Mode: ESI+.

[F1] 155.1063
strong (>30%): 67.0542 [C5H7+ (loss of C4H8O2)] 81.0333 [C5H5O+ (loss of C4H10O)] 109.1009 [C8H13+ (loss of CH2O2)]
medium (5-30%): 55.0544 [C4H7+ (loss of C5H8O2)] 57.0337 [C3H5O+ (loss of C6H10O)] 57.0700 [C4H9+ (loss of C5H6O2)] 69.0698 [C5H9+ (loss of C4H6O2)] 71.0126 [C3H3O2+ (loss of C6H12)] 71.0490 [C4H7O+ (loss of C5H8O)] 81.0697 [C6H9+ (loss of C3H6O2)] 83.0853 [C6H11+ (loss of C3H4O2)] 85.0282 [C4H5O2+ (loss of C5H10)] 85.0646 [C5H9O+ (loss of C4H6O)] 86.0962 91.0540 [C7H7+ (loss of C2H8O2)] 93.0697 [C7H9+ (loss of C2H6O2)] 95.0489 [C6H7O+ (loss of C3H8O)] 95.0853 [C7H11+ (loss of C2H4O2)] 99.0438 [C5H7O2+ (loss of C4H8)] 109.0282 109.0646 [C7H9O+ (loss of C2H6O)] 111.0802 [C7H11O+ (loss of C2H4O)] 119.0852 [C9H11+ (loss of 2 H2O)] 127.0387 128.1066 137.0231 137.0958 [C9H13O+ (loss of H2O)] 155.1062 [C9H15O2+ precursor]
Interpretation: C9H15O2+; most likely C9H14O2 as [M+H]+. No structure assigned. Eluted at 0.1 min.

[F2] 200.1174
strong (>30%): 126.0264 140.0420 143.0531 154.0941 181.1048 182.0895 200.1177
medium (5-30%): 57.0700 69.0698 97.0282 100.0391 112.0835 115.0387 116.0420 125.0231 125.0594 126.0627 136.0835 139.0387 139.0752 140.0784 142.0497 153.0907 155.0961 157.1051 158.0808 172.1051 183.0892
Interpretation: Low-mass fragments fit 69.0698 C5H9+, 57.0700 C4H9+. Eluted at 0.1 min.

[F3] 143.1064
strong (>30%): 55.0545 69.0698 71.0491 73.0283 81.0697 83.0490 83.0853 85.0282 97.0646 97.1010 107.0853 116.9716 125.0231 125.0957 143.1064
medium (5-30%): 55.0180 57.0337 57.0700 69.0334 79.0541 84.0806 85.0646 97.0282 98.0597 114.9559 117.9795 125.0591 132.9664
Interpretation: Mass differences fit H2O to 125.0957, CH2O2 to 97.1010, C2H6O to 97.0646, C2H4O2 to 83.0853. Low-mass fragments fit 125.0957 C8H13O+, 98.0597 C5H8NO+, 97.1010 C7H13+, 97.0646 C6H9O+, 85.0646 C5H9O+, 85.0282 C4H5O2+, 84.0806 C5H10N+, 83.0853 C6H11+, 83.0490 C5H7O+, 81.0697 C6H9+, 73.0283 C3H5O2+, 71.0491 C4H7O+, 69.0698 C5H9+, 69.0334 C4H5O+, 57.0700 C4H9+, 57.0337 C3H5O+, 55.0545 C4H7+, 55.0180 C3H3O+. Commonly read as 84.0806 (lysine or pipecolate immonium), though other structures fit. Eluted at 0.1 min.

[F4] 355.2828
strong (>30%): 57.0701 [C4H9+] 67.0542 [C5H7+] 69.0700 [C5H9+] 81.0697 [C6H9+] 83.0852 [C6H11+] 95.0853 [C7H11+] 97.1010 [C7H13+] 109.1009 [C8H13+] 121.1008 123.1164 [C9H15+] 245.2258 [C18H29+ (loss of C3H10O4)] 263.2363 [C18H31O+ (loss of C3H8O3)] 337.2722 [C21H37O3+ (loss of H2O)]
medium (5-30%): 55.0545 [C4H7+] 71.0854 [C5H11+] 79.0541 [C6H7+] 93.0696 [C7H9+] 99.0802 [C6H11O+] 107.0854 [C8H11+] 119.0850 [C9H11+] 133.1007 [C10H13+] 135.1163 [C10H15+] 137.1319 [C10H17+] 147.1162 [C11H15+] 149.1324 [C11H17+] 161.1323 [C12H17+ (loss of C9H22O4)] 163.1478 [C12H19+ (loss of C9H20O4)] 355.2857 [C21H39O4+ precursor]
Interpretation: C21H39O4+; most likely C21H38O4 as [M+H]+. No structure assigned. Eluted at 0.1 min.

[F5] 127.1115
strong (>30%): 67.0542 [C5H7+ (loss of C3H8O)] 81.0333 81.0697 [C6H9+ (loss of C2H6O)] 109.0282 109.1010 [C8H13+ (loss of H2O)]
medium (5-30%): 53.0388 [C4H5+ (loss of C4H10O)] 55.0544 [C4H7+ (loss of C4H8O)] 57.0337 [C3H5O+ (loss of C5H10)] 57.0700 [C4H9+ (loss of C4H6O)] 59.0493 [C3H7O+ (loss of C5H8)] 63.9949 69.0335 [C4H5O+ (loss of C4H10)] 69.0698 [C5H9+ (loss of C3H6O)] 71.0490 [C4H7O+ (loss of C4H8)] 79.0541 [C6H7+ (loss of C2H8O)] 82.0368 82.0650 83.0489 [C5H7O+ (loss of C3H8)] 83.0853 [C6H11+ (loss of C2H4O)] 84.0806 85.0282 85.0507 85.0646 [C5H9O+ (loss of C3H6)] 99.0438 100.0756 109.0645 127.1114 [C8H15O+ precursor]
weak (<5%): 86.0961
Interpretation: C8H15O+; most likely C8H14O as [M+H]+. No structure assigned. Eluted at 0.1 min.

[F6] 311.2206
strong (>30%): 55.0544 [C4H7+] 57.0700 [C4H9+] 67.0542 [C5H7+] 69.0698 [C5H9+] 71.0854 [C5H11+] 81.0697 [C6H9+] 83.0853 [C6H11+] 93.0696 [C7H9+] 95.0853 [C7H11+] 97.1010 [C7H13+] 107.0853 [C8H11+] 109.1010 [C8H13+] 121.1008 125.0959 [C8H13O+ (loss of C10H18O3)] 135.1166 [C10H15+ (loss of C8H16O4)] 292.2265 293.2081
medium (5-30%): 79.0541 [C6H7+] 85.1009 [C6H13+] 97.0647 [C6H9O+] 99.0802 [C6H11O+] 111.0803 [C7H11O+] 119.0850 [C9H11+ (loss of C9H20O4)] 123.1163 [C9H15+ (loss of C9H16O4)] 133.1008 [C10H13+ (loss of C8H18O4)] 149.1320 [C11H17+ (loss of C7H14O4)] 275.1993 [C18H27O2+ (loss of 2 H2O)] 294.2423
Interpretation: Composition C18H31O4+; not identified further. Eluted at 0.1 min.

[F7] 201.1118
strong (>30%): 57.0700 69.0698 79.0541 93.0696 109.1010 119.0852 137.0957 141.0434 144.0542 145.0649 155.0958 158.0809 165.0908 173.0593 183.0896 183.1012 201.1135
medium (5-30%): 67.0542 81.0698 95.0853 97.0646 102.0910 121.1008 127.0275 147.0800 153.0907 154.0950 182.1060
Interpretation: Mass differences fit H2O to 183.1012, 2 H2O to 165.0908, CH2O2 + H2O to 137.0957, C5H8O4 to 69.0698. Low-mass fragments fit 158.0809 C7H12NO3+, 137.0957 C9H13O+, 109.1010 C8H13+, 97.0646 C6H9O+, 95.0853 C7H11+, 93.0696 C7H9+, 81.0698 C6H9+, 79.0541 C6H7+, 69.0698 C5H9+, 67.0542 C5H7+, 57.0700 C4H9+. Eluted at 0.1 min.

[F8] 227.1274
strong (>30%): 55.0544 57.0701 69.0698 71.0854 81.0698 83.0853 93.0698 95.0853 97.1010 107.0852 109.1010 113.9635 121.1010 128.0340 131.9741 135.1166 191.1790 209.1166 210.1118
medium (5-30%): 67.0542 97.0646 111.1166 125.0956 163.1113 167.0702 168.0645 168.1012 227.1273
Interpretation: Mass differences fit H2O to 209.1166, CH2O2 + H2O to 163.1113, C5H8O4 to 95.0853, C6H10O4 to 81.0698. Low-mass fragments fit 167.0702 C9H11O3+, 163.1113 C11H15O+, 135.1166 C10H15+, 125.0956 C8H13O+, 111.1166 C8H15+, 109.1010 C8H13+, 107.0852 C8H11+, 97.1010 C7H13+, 97.0646 C6H9O+, 95.0853 C7H11+, 93.0698 C7H9+, 83.0853 C6H11+, 81.0698 C6H9+, 71.0854 C5H11+, 69.0698 C5H9+, 67.0542 C5H7+, 57.0701 C4H9+, 55.0544 C4H7+. Eluted at 0.1 min.

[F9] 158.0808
strong (>30%): 55.0544 [C4H7+ (loss of C3H5NO3)] 69.0698 [C5H9+ (loss of C2H3NO3)] 93.0697 95.0853
medium (5-30%): 57.0336 [C3H5O+ (loss of C4H7NO2)] 57.0701 [C4H9+ (loss of C3H3NO3)] 67.0542 [C5H7+ (loss of C2H5NO3)] 70.0732 71.0490 [C4H7O+ (loss of C3H5NO2)] 71.0854 [C5H11+ (loss of C2HNO3)] 79.0541 [C6H7+ (loss of CH5NO3)] 81.0697 [C6H9+ (loss of CH3NO3)] 83.0490 [C5H7O+ (loss of C2H5NO2)] 83.0853 [C6H11+ (loss of CHNO3)] 89.0595 [C4H9O2+ (loss of C3H3NO)] 90.0184 [C2H4NO3+ (loss of C5H8)] 96.0886 97.0282 [C5H5O2+ (loss of C2H7NO)] 97.0646 [C6H9O+ (loss of CH3NO2)] 97.1010 102.0183 [C3H4NO3+ (loss of C4H8)] 111.0802 112.0756 [C6H10NO+ (loss of CH2O2)] 113.0595 [C6H9O2+ (loss of CH3NO)] 121.1009 125.0023 139.1115 158.0809 [C7H12NO3+ precursor]
Interpretation: C7H12NO3+; most likely C7H11NO3 as [M+H]+. No structure assigned. Eluted at 0.2 min.

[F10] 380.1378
strong (>30%): 323.1168 [C22H15N2O+ (loss of C2H3NO)] 380.1381 [C24H18N3O2+ precursor]
medium (5-30%): 69.0699 91.0540 [C7H7+ benzyl/tropylium] 95.0854 132.0806 [C9H10N+] 324.1179
weak (<5%): 67.0540 [C5H7+] 81.0697 [C6H9+] 83.0852 93.0698 [C7H9+] 107.0853 109.1009 121.1008 133.1010 145.1009 146.0235 159.1166 321.1020 [C22H13N2O+ (loss of C2H5NO)] 349.0954 [C23H13N2O2+ (loss of CH5N)]
Interpretation: Likely Benzomalvin B, CN1C(=O)c2ccccc2-n2c(nc3ccccc3c2=O)C1=Cc1ccccc1 (C24H17N3O2, [M+H]+). Likely class: Pyrimidodiazepines. Eluted at 0.2 min.
Ranked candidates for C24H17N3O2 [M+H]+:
- Benzomalvin B, CN1C(=O)c2ccccc2-n2c(nc3ccccc3c2=O)C1=Cc1ccccc1: 83%
- something else: 17%

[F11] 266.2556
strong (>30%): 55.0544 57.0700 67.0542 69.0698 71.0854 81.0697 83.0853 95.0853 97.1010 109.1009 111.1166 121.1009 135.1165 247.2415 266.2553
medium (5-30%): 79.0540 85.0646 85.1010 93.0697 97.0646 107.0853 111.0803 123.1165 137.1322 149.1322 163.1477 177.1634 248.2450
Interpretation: Low-mass fragments fit 85.1010 C6H13+, 71.0854 C5H11+, 57.0700 C4H9+, 55.0544 C4H7+. Eluted at 0.2 min.

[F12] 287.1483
strong (>30%): 113.0595 [C6H9O2+ (loss of C8H14O4)]
medium (5-30%): 57.0701 [C4H9+] 58.0734 69.0335 [C4H5O+] 69.0698 [C5H9+] 71.0855 [C5H11+] 81.0698 [C6H9+] 85.1011 [C6H13+] 89.0596 [C4H9O2+ (loss of C10H14O4)] 159.1169 [C12H15+ (loss of C2H8O6)] 174.9613 269.2257
weak (<5%): 55.0544 [C4H7+] 83.0855 [C6H11+] 95.0854 [C7H11+ (loss of C7H12O6)] 109.1012 [C8H13+ (loss of C6H10O6)] 114.0626 139.0057 213.1625
Interpretation: Tentatively C=C(C)C(=O)OCCOCCOCCOC(=O)C(=C)C (C14H22O6, [M+H]+). Eluted at 0.2 min.
Ranked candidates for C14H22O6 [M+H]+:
- C=C(C)C(=O)OCCOCCOCCOC(=O)C(=C)C: 54%
- something else: 46%

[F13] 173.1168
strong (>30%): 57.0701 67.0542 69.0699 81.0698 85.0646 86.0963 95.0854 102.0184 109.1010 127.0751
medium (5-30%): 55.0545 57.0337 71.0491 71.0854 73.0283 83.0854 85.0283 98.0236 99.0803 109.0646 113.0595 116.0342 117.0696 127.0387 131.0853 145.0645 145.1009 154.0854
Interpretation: Mass differences fit C2H6O to 127.0751, CH2O2 + H2O to 109.1010. Low-mass fragments fit 127.0751 C7H11O2+, 113.0595 C6H9O2+, 109.1010 C8H13+, 99.0803 C6H11O+, 95.0854 C7H11+, 85.0646 C5H9O+, 85.0283 C4H5O2+, 83.0854 C6H11+, 81.0698 C6H9+, 73.0283 C3H5O2+, 71.0854 C5H11+, 71.0491 C4H7O+, 69.0699 C5H9+, 67.0542 C5H7+, 57.0701 C4H9+, 57.0337 C3H5O+, 55.0545 C4H7+. Eluted at 0.2 min.

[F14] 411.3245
strong (>30%): 69.0698 [C5H9+] 83.0854 [C6H11+] 182.1172 214.1070 411.3198
medium (5-30%): 57.0700 [C4H9+] 67.0541 [C5H7+] 81.0697 [C6H9+] 85.0646 [C5H9O+] 93.0696 [C7H9+] 95.0853 [C7H11+] 97.0646 [C6H9O+] 107.0854 [C8H11+] 109.0646 [C7H9O+] 109.1010 [C8H13+] 119.0854 [C9H11+] 133.1011 [C10H13+] 143.0852 [C11H11+] 145.1011 [C11H13+] 147.1164 [C11H15+] 159.1166 [C12H15+] 161.1316 [C12H17+] 170.1173 191.1064 [C12H15O2+] 196.0966 213.1636 [C16H21+ (loss of C12H22O2)] 269.1902 [C19H25O+ (loss of C9H18O)] 394.2725
Interpretation: Composition C28H43O2+; not identified further. A better scan would help confirm this. Eluted at 0.2 min.

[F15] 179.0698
strong (>30%): 81.0697 [C6H9+ (loss of C4H2O3)] 95.0853 [C7H11+ (loss of C3O3)] 105.0696 [C8H9+ (loss of C2H2O3)] 120.0442 133.0645 [C9H9O+ (loss of CH2O2)] 133.1008 137.0819 149.0594 [C9H9O2+ (loss of CH2O)] 161.0593 [C10H9O2+ (loss of H2O)] 161.1320 179.0696 [C10H11O3+ precursor]
medium (5-30%): 67.0542 [C5H7+ (loss of C5H4O3)] 91.0539 [C7H7+ (loss of C3H4O3)] 93.0697 [C7H9+ (loss of C3H2O3)] 95.0601 107.0853 [C8H11+ (loss of C2O3)] 109.1010 119.0853 121.0646 [C8H9O+ (loss of C2H2O2)] 124.0390 135.1164 137.0596 [C8H9O2+ (loss of C2H2O)] 138.0547 138.0915 150.0909 151.0387 [C8H7O3+ (loss of C2H4)] 151.0750 [C9H11O2+ (loss of CO)] 161.0958
Interpretation: C10H11O3+; most likely C10H10O3 as [M+H]+. No structure assigned. Eluted at 0.2 min.

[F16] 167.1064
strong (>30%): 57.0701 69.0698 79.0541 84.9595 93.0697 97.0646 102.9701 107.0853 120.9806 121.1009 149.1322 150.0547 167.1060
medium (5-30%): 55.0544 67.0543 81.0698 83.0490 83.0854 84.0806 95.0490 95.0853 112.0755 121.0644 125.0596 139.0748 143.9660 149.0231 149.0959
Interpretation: Mass differences fit H2O to 149.0959, C3H6 to 125.0596, C2H6O to 121.0644, C2H4O2 to 107.0853. Low-mass fragments fit 149.0959 C10H13O+, 125.0596 C7H9O2+, 121.0644 C8H9O+, 112.0755 C6H10NO+, 107.0853 C8H11+, 97.0646 C6H9O+, 95.0853 C7H11+, 95.0490 C6H7O+, 93.0697 C7H9+, 83.0854 C6H11+, 83.0490 C5H7O+, 81.0698 C6H9+, 79.0541 C6H7+, 69.0698 C5H9+, 67.0543 C5H7+, 57.0701 C4H9+, 55.0544 C4H7+. Eluted at 0.2 min.

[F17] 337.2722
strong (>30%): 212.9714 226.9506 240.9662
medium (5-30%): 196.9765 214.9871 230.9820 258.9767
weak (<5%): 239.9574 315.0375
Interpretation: Composition C21H37O3+; not identified further. A better scan would help confirm this. Some main peaks are unassigned, so the spectrum may be mixed. Eluted at 0.2 min.

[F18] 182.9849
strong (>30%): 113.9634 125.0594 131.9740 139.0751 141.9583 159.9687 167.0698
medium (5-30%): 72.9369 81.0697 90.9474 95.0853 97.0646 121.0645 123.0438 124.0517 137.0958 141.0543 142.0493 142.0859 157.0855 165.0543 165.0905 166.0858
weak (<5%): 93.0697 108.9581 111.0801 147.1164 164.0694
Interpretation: Likely iron adduct ion: FeC5H7N2O2+. Eluted at 0.2 min.

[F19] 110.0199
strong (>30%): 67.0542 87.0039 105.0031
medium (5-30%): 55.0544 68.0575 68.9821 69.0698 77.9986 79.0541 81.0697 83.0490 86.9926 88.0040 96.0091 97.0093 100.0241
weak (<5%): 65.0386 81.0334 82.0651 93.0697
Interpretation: Unassigned. Eluted at 0.2 min.

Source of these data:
Species: Alternaria
Instrument: Q Exactive
Study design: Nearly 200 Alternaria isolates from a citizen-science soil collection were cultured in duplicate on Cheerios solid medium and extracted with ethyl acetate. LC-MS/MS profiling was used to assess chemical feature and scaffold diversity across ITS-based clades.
Sample metadata: extract: ethyl acetate; method: C18 reverse phase, positive ESI, Q Exactive; material: fungal culture extract; time: 3 weeks
Title: Chemical and Genetic Fungal Diversity
